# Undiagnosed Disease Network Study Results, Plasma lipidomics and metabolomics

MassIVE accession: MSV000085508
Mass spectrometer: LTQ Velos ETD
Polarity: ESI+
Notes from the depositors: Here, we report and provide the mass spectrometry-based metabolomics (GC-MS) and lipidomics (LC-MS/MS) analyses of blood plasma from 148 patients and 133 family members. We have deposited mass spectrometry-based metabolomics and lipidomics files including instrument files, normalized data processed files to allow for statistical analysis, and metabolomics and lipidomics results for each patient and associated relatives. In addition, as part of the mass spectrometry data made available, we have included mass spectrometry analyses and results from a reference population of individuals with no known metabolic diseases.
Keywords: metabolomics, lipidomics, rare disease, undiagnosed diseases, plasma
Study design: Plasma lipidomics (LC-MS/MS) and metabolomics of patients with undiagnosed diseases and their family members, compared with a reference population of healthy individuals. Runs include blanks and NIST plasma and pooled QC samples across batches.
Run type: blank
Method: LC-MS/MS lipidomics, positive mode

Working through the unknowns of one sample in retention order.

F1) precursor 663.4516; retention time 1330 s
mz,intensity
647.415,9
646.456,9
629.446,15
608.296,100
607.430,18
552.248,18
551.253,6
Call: Composition C42H64O4P+; not identified further. This scan alone may not settle the call. Much of the strong signal is not assigned to this ion.

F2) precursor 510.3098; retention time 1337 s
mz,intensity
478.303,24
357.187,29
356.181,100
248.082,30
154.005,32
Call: Composition C33H40N3O2+; not identified further. This scan alone may not settle the call.

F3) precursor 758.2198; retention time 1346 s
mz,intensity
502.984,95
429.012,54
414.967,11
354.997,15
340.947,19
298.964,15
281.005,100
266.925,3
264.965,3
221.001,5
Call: Likely siloxane background ion. This scan alone may not settle the call.

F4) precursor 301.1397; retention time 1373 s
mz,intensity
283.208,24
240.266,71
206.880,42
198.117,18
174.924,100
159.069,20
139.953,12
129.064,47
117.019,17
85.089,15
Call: Composition C16H22NaO4+; not identified further. Another ion of the same compound would help confirm this.

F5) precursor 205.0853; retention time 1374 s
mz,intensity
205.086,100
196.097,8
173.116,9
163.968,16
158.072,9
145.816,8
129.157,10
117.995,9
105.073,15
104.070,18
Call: Ion formula probably C12H13O3+. This scan alone may not settle the call.

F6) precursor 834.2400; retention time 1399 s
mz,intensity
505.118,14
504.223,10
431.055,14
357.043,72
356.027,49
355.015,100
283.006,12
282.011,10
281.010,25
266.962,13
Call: Likely siloxane background ion. This scan alone may not settle the call.

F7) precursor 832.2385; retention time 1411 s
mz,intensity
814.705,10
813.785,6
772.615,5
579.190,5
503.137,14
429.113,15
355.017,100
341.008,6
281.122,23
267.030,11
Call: Likely siloxane background ion. This scan alone may not settle the call.

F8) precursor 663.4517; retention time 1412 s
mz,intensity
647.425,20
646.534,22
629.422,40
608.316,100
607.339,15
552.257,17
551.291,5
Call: Composition C42H64O4P+; not identified further. This scan alone may not settle the call. Much of the strong signal is not assigned to this ion.

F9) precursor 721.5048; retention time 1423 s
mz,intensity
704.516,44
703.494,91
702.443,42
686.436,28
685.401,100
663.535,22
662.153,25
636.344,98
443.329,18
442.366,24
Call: Ion formula probably C38H74O10P+. This scan alone may not settle the call.

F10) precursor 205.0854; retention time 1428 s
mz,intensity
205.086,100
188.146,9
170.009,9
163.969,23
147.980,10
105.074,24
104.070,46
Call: Ion formula probably C12H13O3+. This scan alone may not settle the call.

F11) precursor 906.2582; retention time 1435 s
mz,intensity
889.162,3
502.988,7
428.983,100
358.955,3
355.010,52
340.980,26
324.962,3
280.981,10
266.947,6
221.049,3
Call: Likely siloxane background ion. This scan alone may not settle the call.

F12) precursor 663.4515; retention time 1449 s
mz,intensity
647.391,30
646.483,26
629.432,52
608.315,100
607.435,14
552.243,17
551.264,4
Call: Composition C42H64O4P+; not identified further. This scan alone may not settle the call. Much of the strong signal is not assigned to this ion.

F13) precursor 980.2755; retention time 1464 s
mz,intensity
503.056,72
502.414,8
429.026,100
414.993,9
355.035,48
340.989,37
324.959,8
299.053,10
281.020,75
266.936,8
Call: Likely siloxane background ion. This scan alone may not settle the call.

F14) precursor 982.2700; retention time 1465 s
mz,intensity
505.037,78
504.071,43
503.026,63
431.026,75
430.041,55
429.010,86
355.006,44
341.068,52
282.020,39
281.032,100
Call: Likely siloxane background ion. This scan alone may not settle the call.

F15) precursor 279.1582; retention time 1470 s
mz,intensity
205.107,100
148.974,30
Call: Composition C16H23O4+; not identified further. This scan alone may not settle the call. Much of the strong signal is not assigned to this ion.

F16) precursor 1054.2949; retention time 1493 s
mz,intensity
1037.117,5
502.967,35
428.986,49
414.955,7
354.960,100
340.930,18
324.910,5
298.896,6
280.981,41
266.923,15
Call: Likely siloxane background ion. This scan alone may not settle the call.

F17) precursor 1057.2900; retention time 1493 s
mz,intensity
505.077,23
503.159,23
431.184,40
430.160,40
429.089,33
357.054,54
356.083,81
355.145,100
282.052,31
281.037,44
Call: Likely siloxane background ion. This scan alone may not settle the call.

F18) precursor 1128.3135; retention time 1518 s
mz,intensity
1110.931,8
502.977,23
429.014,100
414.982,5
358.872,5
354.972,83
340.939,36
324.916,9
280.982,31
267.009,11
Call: Likely siloxane background ion. This scan alone may not settle the call.

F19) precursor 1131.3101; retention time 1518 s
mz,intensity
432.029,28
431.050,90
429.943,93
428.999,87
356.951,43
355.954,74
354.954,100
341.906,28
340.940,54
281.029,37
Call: Likely siloxane background ion. This scan alone may not settle the call.

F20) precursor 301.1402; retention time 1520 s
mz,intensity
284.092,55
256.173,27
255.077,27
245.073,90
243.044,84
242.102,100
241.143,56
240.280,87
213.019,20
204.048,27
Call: Composition C16H22NaO4+; not identified further. Another ion of the same compound would help confirm this.

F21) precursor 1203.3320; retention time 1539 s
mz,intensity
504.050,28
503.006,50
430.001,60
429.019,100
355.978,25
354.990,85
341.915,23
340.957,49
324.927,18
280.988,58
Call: Likely siloxane background ion. This scan alone may not settle the call.

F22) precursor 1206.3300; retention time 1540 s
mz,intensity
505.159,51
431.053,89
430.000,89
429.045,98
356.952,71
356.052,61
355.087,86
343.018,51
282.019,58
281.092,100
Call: Likely siloxane background ion. This scan alone may not settle the call.

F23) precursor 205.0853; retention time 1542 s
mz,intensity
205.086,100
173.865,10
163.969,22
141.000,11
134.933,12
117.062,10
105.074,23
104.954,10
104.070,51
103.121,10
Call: Ion formula probably C12H13O3+. This scan alone may not settle the call.

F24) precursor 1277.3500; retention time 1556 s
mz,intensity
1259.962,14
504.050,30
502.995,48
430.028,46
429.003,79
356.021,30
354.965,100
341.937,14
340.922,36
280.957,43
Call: Likely siloxane background ion. This scan alone may not settle the call.

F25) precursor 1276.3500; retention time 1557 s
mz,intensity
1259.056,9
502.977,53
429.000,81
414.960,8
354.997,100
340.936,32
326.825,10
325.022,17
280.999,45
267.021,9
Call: Likely siloxane background ion. This scan alone may not settle the call.

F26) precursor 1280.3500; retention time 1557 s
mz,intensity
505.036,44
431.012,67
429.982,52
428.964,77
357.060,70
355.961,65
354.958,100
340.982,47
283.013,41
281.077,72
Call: Likely siloxane background ion. This scan alone may not settle the call.

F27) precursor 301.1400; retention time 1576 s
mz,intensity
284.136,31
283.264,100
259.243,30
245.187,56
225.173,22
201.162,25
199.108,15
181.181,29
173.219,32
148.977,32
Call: Ion formula probably C16H22NaO4+. This scan alone may not settle the call.

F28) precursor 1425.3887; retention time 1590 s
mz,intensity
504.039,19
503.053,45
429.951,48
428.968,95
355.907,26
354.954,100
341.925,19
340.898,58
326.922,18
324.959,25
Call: Likely siloxane background ion. This scan alone may not settle the call.

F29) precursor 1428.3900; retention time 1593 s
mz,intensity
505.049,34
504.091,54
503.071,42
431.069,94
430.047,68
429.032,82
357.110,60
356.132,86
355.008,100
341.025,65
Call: Likely siloxane background ion. This scan alone may not settle the call.

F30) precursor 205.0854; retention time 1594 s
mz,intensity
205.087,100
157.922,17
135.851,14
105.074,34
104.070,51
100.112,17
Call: Ion formula probably C12H13O3+. This scan alone may not settle the call.
